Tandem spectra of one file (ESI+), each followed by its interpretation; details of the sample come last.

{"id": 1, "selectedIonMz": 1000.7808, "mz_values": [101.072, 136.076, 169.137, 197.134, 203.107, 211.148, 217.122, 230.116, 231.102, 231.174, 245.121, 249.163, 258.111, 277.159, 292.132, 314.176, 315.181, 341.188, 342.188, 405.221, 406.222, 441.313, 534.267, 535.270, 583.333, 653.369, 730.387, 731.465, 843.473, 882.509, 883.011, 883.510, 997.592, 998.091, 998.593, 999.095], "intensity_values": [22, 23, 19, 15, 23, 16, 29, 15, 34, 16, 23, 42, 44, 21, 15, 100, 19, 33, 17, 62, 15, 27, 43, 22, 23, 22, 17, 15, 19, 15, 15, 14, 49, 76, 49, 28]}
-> Fragments with one fitting formula: 136.076 C8H10NO+, 101.072 C4H9N2O+. It comes off at 298 s.

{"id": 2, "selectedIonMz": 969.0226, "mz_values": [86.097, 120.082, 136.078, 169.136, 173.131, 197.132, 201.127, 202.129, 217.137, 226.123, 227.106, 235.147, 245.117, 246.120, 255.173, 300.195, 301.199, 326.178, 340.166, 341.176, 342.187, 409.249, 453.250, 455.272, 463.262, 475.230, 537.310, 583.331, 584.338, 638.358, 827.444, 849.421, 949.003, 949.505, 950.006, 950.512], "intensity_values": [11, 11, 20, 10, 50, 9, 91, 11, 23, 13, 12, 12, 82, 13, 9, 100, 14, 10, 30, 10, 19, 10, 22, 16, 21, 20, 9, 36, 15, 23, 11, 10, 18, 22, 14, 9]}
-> Fragments with one fitting formula: 120.082 C8H10N+, 86.097 C5H12N+. It comes off at 306 s.

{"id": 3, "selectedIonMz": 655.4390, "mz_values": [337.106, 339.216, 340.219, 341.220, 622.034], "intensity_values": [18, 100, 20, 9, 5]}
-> Best ion formula, uncertain: C34H64NaO10+. This ion alone may not settle the call. Estimated probability 0.53. It comes off at 452 s.

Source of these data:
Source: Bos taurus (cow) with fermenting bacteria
Instrument: maXis
Preparation in this study: Ethanol-water extraction (FoodOmics protocol); C18 reverse-phase UHPLC, Bruker maXis Impact HD, ESI positive, MS and MS/MS; sulfadimethoxine internal standard.
Run details: method: C18 reverse phase, positive ESI, maXis Impact; brand: Sun Valley Dairy; extract: ethanol-water (19:1); material: yogurt
Project: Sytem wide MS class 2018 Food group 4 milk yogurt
